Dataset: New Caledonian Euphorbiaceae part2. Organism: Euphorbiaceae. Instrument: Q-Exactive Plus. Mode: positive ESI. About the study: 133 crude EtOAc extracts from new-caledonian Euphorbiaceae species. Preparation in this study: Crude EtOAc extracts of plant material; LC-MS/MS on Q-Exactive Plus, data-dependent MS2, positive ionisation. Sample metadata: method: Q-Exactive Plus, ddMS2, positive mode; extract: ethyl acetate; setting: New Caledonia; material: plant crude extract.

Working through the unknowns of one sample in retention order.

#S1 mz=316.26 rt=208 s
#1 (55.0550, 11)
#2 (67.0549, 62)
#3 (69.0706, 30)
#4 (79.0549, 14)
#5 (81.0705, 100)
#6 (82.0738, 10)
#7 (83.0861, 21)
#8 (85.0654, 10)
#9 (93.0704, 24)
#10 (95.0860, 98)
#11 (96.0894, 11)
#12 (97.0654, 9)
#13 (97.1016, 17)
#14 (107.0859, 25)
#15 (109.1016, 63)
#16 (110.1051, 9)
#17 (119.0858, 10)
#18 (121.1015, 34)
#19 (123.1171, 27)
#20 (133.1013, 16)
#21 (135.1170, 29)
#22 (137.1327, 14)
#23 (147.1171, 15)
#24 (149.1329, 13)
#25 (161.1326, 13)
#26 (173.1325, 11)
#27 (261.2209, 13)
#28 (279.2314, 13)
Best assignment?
Fragments with one fitting formula: 109.1016 C8H13+, 95.0860 C7H11+, 81.0705 C6H9+, 69.0706 C5H9+, 67.0549 C5H7+.

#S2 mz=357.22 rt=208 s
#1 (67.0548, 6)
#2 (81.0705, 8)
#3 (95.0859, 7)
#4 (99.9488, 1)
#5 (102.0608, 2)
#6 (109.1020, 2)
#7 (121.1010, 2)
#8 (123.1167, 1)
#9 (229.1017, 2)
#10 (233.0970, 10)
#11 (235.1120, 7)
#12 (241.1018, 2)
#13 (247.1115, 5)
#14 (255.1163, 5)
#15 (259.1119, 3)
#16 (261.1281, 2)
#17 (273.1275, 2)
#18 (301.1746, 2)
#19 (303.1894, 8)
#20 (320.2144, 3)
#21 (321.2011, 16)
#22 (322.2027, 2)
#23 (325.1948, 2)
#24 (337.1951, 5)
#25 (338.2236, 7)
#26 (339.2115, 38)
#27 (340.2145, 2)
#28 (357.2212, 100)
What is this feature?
Fragments with one fitting formula: 109.1020 C8H13+, 95.0859 C7H11+, 81.0705 C6H9+, 67.0548 C5H7+.

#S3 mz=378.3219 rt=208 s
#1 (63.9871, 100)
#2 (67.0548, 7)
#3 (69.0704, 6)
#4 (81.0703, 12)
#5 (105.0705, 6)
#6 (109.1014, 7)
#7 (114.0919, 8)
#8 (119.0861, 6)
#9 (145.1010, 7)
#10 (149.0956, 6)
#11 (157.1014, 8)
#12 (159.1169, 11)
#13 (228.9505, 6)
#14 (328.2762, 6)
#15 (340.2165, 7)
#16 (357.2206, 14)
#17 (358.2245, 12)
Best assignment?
Fragments with one fitting formula: 157.1014 C12H13+, 114.0919 C6H12NO+, 109.1014 C8H13+, 81.0703 C6H9+, 67.0548 C5H7+.

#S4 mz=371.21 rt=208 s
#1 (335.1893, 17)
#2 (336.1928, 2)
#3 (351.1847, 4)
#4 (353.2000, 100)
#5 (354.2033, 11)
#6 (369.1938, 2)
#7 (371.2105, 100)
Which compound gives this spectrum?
Unknown.

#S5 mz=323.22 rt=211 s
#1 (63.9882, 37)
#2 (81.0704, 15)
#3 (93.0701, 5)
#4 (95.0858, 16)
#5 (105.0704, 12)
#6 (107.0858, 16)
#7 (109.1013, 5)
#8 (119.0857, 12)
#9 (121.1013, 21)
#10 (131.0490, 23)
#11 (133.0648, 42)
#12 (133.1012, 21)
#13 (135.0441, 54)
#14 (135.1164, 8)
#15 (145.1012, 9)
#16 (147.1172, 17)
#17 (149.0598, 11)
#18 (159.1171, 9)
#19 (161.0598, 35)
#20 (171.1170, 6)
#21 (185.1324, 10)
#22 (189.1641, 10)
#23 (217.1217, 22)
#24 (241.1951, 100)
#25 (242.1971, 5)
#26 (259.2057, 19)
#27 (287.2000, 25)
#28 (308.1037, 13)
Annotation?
Fragments with one fitting formula: 119.0857 C9H11+, 107.0858 C8H11+, 105.0704 C8H9+, 95.0858 C7H11+, 81.0704 C6H9+.

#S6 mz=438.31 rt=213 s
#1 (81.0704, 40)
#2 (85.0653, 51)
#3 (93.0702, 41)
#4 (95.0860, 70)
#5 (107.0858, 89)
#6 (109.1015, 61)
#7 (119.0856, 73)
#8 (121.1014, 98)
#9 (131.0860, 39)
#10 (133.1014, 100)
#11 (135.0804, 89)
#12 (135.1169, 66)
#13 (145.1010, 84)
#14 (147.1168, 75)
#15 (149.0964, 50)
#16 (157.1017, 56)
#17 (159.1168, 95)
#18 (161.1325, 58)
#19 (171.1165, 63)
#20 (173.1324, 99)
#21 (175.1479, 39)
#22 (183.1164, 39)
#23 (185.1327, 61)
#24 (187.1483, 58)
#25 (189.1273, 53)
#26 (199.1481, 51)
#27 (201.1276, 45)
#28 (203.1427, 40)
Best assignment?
Tentative composition C29H41O3+. The selected precursor is its M+1 isotope peak. (p = 0.53)

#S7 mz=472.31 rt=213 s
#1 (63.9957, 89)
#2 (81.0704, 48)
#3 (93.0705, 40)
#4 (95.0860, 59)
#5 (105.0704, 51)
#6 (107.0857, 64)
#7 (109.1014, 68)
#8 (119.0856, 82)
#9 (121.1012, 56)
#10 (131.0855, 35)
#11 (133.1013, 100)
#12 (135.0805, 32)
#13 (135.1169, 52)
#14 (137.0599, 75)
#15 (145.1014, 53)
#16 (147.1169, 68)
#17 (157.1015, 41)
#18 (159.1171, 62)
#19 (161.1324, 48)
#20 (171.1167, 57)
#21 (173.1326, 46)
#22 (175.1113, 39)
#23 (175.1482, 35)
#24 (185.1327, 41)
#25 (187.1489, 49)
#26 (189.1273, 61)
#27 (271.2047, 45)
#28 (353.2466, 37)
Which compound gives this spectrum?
Fragments with one fitting formula: 171.1167 C13H15+, 119.0856 C9H11+, 109.1014 C8H13+, 107.0857 C8H11+, 95.0860 C7H11+.

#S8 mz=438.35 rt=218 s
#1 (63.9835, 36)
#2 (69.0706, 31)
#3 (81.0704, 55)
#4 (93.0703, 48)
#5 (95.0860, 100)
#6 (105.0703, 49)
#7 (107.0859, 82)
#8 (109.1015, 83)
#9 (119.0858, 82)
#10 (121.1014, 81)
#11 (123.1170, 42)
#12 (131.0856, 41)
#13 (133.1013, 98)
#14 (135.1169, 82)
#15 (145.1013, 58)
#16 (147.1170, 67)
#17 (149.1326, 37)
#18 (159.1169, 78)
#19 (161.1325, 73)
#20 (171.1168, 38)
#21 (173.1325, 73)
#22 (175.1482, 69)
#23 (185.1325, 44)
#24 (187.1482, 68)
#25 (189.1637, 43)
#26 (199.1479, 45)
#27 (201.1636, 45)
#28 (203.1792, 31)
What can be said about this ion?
Fragments with one fitting formula: 119.0858 C9H11+, 109.1015 C8H13+, 107.0859 C8H11+, 95.0860 C7H11+, 81.0704 C6H9+.

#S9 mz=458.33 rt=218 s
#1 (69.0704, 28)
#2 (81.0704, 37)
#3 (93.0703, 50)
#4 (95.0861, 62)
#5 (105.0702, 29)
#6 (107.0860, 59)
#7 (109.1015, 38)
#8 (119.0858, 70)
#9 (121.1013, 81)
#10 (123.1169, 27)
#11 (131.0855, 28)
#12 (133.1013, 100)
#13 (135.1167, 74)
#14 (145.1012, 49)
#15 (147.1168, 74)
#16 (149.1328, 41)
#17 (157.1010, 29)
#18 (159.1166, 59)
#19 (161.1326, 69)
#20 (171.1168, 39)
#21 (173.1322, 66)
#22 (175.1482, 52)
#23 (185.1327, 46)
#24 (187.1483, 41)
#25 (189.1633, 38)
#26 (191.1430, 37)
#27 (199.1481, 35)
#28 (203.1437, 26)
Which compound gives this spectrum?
Fragments with one fitting formula: 171.1168 C13H15+, 119.0858 C9H11+, 107.0860 C8H11+, 95.0861 C7H11+, 93.0703 C7H9+.

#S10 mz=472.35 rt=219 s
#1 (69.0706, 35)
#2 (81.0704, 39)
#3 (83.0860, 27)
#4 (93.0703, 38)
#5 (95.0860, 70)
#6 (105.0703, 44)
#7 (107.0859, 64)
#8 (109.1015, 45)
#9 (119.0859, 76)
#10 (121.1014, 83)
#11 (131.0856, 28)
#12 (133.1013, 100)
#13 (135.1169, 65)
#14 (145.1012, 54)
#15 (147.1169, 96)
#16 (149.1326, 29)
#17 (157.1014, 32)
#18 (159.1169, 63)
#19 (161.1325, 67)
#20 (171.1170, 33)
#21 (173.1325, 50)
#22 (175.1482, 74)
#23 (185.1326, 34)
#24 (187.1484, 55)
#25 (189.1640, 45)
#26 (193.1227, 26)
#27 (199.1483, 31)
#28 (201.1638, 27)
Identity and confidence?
Tentative composition C30H47O4+. The selected precursor is its M+1 isotope peak. (p = 0.88)

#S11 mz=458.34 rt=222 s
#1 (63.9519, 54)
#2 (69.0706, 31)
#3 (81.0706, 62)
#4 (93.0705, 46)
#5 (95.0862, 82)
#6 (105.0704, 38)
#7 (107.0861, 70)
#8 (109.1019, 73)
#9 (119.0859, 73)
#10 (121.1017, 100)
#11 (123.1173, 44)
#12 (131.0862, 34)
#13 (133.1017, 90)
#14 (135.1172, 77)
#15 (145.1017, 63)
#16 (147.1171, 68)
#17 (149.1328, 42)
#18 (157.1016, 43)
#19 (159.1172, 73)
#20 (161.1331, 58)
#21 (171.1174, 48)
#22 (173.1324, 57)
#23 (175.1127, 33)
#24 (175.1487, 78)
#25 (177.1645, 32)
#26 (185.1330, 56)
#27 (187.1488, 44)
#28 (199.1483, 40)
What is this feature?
Fragments with one fitting formula: 119.0859 C9H11+, 109.1019 C8H13+, 107.0861 C8H11+, 95.0862 C7H11+, 81.0706 C6H9+.

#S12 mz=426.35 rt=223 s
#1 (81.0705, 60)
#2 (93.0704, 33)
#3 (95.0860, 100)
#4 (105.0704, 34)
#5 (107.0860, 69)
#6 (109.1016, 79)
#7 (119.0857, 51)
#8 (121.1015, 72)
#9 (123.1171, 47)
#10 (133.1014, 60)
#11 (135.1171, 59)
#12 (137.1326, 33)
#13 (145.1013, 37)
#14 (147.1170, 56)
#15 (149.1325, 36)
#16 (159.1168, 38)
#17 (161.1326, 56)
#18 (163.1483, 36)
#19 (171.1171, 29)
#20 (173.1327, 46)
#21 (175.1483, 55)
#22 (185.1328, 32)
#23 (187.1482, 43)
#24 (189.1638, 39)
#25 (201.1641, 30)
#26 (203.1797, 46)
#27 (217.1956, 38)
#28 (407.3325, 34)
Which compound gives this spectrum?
Fragments with one fitting formula: 119.0857 C9H11+, 109.1016 C8H13+, 107.0860 C8H11+, 95.0860 C7H11+, 81.0705 C6H9+.

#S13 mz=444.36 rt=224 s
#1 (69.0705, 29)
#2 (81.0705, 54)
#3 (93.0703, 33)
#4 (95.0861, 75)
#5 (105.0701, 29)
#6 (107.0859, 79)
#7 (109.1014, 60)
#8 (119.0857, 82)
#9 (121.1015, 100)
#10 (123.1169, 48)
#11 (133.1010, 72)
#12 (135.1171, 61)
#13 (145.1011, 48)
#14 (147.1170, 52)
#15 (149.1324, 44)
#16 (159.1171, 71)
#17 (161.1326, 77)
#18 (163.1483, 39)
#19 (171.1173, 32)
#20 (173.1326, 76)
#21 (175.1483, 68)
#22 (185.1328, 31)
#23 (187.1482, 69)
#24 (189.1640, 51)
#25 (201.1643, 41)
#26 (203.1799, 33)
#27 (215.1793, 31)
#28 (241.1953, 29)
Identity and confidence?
Fragments with one fitting formula: 119.0857 C9H11+, 109.1014 C8H13+, 107.0859 C8H11+, 95.0861 C7H11+, 81.0705 C6H9+.

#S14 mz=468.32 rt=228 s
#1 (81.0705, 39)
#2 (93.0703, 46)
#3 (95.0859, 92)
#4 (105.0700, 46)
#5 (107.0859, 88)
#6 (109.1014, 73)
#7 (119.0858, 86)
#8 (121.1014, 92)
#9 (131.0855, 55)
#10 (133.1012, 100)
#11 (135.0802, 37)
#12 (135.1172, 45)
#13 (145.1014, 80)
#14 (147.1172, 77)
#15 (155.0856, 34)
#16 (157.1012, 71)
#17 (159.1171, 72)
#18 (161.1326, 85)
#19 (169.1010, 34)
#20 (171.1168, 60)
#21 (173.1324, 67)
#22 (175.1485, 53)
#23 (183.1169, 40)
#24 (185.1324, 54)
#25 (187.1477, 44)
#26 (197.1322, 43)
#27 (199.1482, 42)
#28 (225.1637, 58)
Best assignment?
Fragments with one fitting formula: 157.1012 C12H13+, 119.0858 C9H11+, 109.1014 C8H13+, 107.0859 C8H11+, 95.0859 C7H11+.

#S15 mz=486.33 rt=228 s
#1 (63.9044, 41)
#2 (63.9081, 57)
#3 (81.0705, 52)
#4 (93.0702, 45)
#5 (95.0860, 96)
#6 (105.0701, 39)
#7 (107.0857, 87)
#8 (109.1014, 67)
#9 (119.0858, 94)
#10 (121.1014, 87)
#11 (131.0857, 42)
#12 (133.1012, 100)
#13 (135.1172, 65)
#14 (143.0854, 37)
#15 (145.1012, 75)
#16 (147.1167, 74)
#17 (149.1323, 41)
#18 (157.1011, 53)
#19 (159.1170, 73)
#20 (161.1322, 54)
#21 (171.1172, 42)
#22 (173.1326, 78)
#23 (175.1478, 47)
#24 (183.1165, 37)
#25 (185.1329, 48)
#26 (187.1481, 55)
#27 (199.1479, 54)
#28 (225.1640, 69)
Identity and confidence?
Tentative composition C30H45O5+. The selected precursor is its M+1 isotope peak. (p = 0.85)

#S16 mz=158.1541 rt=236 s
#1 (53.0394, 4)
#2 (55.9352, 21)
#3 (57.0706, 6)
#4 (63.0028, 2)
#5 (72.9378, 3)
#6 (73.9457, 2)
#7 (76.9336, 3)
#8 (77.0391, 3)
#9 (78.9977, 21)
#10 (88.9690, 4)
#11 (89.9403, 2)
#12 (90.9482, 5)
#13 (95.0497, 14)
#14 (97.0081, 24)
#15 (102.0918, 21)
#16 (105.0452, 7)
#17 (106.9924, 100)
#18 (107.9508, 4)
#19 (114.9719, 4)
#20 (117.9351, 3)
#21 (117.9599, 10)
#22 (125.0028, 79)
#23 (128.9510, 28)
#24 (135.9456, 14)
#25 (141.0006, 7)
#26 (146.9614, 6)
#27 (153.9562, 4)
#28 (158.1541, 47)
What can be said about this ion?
Fragments with one fitting formula: 102.0918 C5H12NO+, 57.0706 C4H9+.

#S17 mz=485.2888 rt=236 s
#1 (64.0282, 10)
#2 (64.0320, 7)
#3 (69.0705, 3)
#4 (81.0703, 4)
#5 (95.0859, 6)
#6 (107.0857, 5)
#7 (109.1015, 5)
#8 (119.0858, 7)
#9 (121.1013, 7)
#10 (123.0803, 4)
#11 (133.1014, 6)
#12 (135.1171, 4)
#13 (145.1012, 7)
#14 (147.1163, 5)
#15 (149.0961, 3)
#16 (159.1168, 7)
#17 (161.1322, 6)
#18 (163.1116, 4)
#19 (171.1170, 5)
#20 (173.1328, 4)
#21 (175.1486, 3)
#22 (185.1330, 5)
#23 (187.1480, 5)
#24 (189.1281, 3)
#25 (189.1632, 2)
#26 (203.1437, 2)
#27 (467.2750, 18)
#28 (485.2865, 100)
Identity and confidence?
Fragments with one fitting formula: 171.1170 C13H15+, 119.0858 C9H11+, 109.1015 C8H13+, 107.0857 C8H11+, 95.0859 C7H11+.

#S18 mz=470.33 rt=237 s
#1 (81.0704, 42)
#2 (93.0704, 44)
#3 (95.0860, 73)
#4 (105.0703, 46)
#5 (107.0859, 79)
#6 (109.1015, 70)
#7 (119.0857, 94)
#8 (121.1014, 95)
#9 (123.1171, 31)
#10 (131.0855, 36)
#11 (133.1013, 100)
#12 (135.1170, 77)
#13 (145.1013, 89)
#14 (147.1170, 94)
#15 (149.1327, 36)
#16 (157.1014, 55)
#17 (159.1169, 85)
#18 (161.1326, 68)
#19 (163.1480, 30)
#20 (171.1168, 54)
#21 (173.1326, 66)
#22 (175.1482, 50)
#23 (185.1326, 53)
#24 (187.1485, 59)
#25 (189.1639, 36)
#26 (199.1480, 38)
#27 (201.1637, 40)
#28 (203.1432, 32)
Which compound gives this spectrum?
Fragments with one fitting formula: 157.1014 C12H13+, 119.0857 C9H11+, 109.1015 C8H13+, 107.0859 C8H11+, 95.0860 C7H11+.

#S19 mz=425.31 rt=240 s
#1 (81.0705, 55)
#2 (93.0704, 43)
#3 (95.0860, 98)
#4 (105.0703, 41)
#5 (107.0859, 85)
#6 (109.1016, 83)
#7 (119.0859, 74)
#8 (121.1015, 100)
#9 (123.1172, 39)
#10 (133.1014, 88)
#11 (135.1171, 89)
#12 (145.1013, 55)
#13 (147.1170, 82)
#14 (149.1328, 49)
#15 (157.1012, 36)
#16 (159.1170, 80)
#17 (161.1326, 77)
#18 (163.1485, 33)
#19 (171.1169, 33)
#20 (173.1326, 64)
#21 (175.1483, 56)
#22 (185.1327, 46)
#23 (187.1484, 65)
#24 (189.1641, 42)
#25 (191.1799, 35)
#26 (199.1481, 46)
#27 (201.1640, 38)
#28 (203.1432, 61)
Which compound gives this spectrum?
Fragments with one fitting formula: 119.0859 C9H11+, 109.1016 C8H13+, 107.0859 C8H11+, 95.0860 C7H11+, 81.0705 C6H9+.
